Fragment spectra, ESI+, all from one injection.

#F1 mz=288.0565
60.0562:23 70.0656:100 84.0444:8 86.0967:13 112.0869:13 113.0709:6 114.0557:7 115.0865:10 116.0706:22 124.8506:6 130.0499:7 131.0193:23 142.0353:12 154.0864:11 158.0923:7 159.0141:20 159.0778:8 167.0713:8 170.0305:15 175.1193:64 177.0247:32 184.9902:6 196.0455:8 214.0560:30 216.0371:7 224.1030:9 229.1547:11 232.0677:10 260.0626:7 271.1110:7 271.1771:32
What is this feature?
Losses from the precursor: C2H2O3 to 214.0560, C5H7NO3 to 159.0141. Low-mass fragments fit 86.0967 C5H12N+, 84.0444 C4H6NO+, 70.0656 C4H8N+. No formula scored well. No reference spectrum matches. RT 0.3 min.

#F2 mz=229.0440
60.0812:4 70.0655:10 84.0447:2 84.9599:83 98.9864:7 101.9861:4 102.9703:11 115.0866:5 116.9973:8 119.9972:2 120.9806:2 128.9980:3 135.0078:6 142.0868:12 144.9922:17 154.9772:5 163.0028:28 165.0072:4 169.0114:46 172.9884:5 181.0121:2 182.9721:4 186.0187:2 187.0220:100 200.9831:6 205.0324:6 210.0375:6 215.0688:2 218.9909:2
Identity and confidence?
Low-mass fragments fit 70.0655 C4H8N+. No formula scored well. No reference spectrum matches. RT 0.3 min.

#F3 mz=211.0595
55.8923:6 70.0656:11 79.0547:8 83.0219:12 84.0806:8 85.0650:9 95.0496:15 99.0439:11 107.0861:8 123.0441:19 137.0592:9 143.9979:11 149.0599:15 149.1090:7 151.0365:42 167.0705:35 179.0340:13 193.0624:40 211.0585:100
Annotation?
Losses from the precursor: CH4O to 179.0340, CO2 to 167.0705, C2H2O3 to 137.0592. Low-mass fragments fit 167.0705 C9H11O3+, 123.0441 C7H7O2+, 107.0861 C8H11+, 99.0439 C5H7O2+, 95.0496 C6H7O+, 85.0650 C5H9O+, 79.0547 C6H7+. No formula scored well. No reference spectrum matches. RT 0.4 min.

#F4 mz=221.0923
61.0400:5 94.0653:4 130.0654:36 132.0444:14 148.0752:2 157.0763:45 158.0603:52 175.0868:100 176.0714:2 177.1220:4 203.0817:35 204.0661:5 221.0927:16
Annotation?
[M+H]+ of C11H12N2O3; best candidate, uncertain: Oxindolylalanine, NC(CC1C(=O)Nc2ccccc21)C(=O)O. Class: Indoles and derivatives. Estimated probability 0.54. RT 0.4 min.
Chance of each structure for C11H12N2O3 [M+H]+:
Oxindolylalanine, NC(CC1C(=O)Nc2ccccc21)C(=O)O, p=0.54
O=C(O)C1CC2c3ccccc3NOC2N1, p=0.04
2-(3-amino-2-oxo-3,4-dihydro-1H-quinolin-4-yl)acetic acid, NC1C(=O)Nc2ccccc2C1CC(=O)O, p=0.04
O=C(O)C1CC2(O)c3ccccc3NC2N1, p=0.03
none of these, p=0.35
Annotated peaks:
221.0927 = precursor
204.0661 = C11H10NO3+ loss of NH3
203.0817 = C11H11N2O2+ loss of H2O
175.0868 = C10H11N2O+ loss of CH2O2
158.0603 = C10H8NO+ loss of CH5NO2
157.0763 = C10H9N2+ loss of CH2O2 + H2O
132.0444 = C8H6NO+ loss of C3H7NO2
130.0654 = C9H8N+ loss of C2H5NO3

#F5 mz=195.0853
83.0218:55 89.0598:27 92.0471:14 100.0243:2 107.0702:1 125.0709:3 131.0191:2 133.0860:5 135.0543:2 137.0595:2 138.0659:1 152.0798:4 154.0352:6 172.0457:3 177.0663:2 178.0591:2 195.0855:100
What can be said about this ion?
Ion C6H12N4NaO2+, likely [M+Na]+ of C6H12N4O2; structure open. Estimated probability 0.72. RT 0.4 min.
Chance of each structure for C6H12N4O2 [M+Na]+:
NC(=O)NC1CCCN1C(N)=O (in silico), p=0.16
Crotonylidene diurea, CC1CC(NC(N)=O)NC(=O)N1, p=0.10
none of these, p=0.74
Annotated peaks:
195.0855 = precursor
152.0798 = C5H11N3NaO+ loss of HNCO
125.0709 = C6H9N2O+ loss of H3N2NaO
92.0471 = C4H7NNa+
89.0598 = C4H9O2+

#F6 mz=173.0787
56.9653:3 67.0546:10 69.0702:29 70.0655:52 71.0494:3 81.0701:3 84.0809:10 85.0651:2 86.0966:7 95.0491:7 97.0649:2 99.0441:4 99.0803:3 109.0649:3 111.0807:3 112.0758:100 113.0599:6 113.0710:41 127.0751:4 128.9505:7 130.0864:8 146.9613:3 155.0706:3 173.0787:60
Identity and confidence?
Low-mass fragments fit 113.0710 C5H9N2O+, 70.0655 C4H8N+. No formula scored well. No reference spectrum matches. RT 0.4 min.

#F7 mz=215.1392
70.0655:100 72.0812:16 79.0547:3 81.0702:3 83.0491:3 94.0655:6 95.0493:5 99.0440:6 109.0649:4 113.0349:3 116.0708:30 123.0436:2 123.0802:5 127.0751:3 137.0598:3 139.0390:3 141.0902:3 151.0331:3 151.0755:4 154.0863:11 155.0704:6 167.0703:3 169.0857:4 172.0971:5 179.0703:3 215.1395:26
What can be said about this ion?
Ion C10H19N2O3+, likely [M+H]+ of C10H18N2O3; structure open. Estimated probability 0.96. RT 0.4 min.
Chance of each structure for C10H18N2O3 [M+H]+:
H-Pro-Val-OH, CC(C)C(NC(=O)C1CCCN1)C(=O)O, p=0.11
none of these, p=0.89
Annotated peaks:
215.1395 = precursor
172.0971 = C8H14NO3+ loss of C2H5N
155.0704 = C8H11O3+ loss of C2H8N2
154.0863 = C8H12NO2+ loss of C2H7NO
151.0755 = C9H11O2+ loss of CH8N2O
123.0802 = C8H11O+ loss of C2H8N2O2
116.0708 = C5H10NO2+ loss of C5H9NO
99.0440 = C5H7O2+
95.0493 = C6H7O+
94.0655 = C6H8N+
72.0812 = C4H10N+
70.0655 = C4H8N+

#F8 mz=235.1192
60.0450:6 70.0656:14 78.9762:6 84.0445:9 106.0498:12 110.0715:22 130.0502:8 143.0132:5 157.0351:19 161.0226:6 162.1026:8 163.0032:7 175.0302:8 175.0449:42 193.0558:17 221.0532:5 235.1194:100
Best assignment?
Ion formula C11H15N4O2+; adduct and structure open. This scan alone may not settle the call. RT 0.3 min.

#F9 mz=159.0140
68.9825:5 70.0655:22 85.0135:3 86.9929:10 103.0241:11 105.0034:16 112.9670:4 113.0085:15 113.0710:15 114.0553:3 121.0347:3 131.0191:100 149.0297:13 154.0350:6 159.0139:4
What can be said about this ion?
Losses from the precursor: CO to 131.0191, CH2O2 to 113.0085. No formula scored well. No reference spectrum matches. RT 0.3 min.

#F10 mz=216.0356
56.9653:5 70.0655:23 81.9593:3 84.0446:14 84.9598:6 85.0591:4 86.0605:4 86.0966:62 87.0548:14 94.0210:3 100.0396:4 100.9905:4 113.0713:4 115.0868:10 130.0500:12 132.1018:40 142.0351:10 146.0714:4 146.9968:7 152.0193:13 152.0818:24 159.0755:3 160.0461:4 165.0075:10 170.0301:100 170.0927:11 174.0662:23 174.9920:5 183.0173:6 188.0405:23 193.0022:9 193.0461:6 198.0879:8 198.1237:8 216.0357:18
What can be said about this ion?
Losses from the precursor: CO to 188.0405, CH2O2 to 170.0301, CH2O2 + H2O to 152.0193. No formula scored well. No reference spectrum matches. RT 0.3 min.

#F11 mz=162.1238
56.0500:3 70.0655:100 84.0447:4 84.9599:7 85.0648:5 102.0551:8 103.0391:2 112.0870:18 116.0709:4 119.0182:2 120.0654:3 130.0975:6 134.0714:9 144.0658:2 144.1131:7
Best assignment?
Ion C6H16N3O2+, likely [M+H]+ of C6H15N3O2; structure open. Estimated probability 0.86. RT 0.3 min.
Annotated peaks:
144.1131 = C6H14N3O+ loss of H2O
130.0975 = C5H12N3O+ loss of CH4O
112.0870 = C5H10N3+ loss of CH6O2
102.0551 = C4H8NO2+ loss of C2H8N2
85.0648 = C5H9O+ loss of CH7N3O
70.0655 = C4H8N+ loss of C2H8N2O2

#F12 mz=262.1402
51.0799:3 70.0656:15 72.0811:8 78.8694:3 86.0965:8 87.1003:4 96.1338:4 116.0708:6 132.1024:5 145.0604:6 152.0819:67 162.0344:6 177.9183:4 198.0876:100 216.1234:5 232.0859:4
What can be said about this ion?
Low-mass fragments fit 116.0708 C5H10NO2+, 86.0965 C5H12N+, 72.0811 C4H10N+, 70.0656 C4H8N+. Formula candidates: C10H20N3O5+ (score 0.46, explains 68%). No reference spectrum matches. RT 0.4 min.

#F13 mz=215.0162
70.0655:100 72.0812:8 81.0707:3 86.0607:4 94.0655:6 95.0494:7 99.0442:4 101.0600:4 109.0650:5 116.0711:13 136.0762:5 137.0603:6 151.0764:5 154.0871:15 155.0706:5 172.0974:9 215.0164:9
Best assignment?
No formula scored well. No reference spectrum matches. RT 0.4 min.

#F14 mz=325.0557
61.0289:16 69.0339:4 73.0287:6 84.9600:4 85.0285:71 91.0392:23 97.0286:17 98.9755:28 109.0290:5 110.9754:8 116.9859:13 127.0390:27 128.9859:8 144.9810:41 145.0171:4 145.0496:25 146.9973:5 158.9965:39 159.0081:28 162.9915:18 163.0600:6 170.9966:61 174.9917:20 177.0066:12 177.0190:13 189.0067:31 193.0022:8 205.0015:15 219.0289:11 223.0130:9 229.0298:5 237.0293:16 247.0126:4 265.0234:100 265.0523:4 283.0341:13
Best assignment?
Low-mass fragments fit 145.0496 C6H9O4+, 127.0390 C6H7O3+, 97.0286 C5H5O2+, 91.0392 C3H7O3+, 85.0285 C4H5O2+, 73.0287 C3H5O2+, 61.0289 C2H5O2+. No formula scored well. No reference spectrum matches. RT 0.3 min.

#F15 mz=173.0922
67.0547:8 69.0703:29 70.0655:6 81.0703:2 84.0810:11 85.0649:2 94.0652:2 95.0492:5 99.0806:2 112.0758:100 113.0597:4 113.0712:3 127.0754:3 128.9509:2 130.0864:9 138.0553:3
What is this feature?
Ion C7H13N2O3+, likely [M+H]+ of C7H12N2O3; structure open. Estimated probability 0.73. RT 0.4 min.
Annotated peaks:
130.0864 = C6H12NO2+ loss of HNCO
113.0597 = C6H9O2+ loss of CH4N2O
112.0758 = C6H10NO+ loss of CH3NO2
95.0492 = C6H7O+ loss of CH6N2O2
84.0810 = C5H10N+ loss of C2H3NO3
70.0655 = C4H8N+
69.0703 = C5H9+
67.0547 = C5H7+

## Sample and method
Source: Homo sapiens
Instrument: Q Exactive
Run details: material: skin swab
Title: Pharm vs Control Skin study
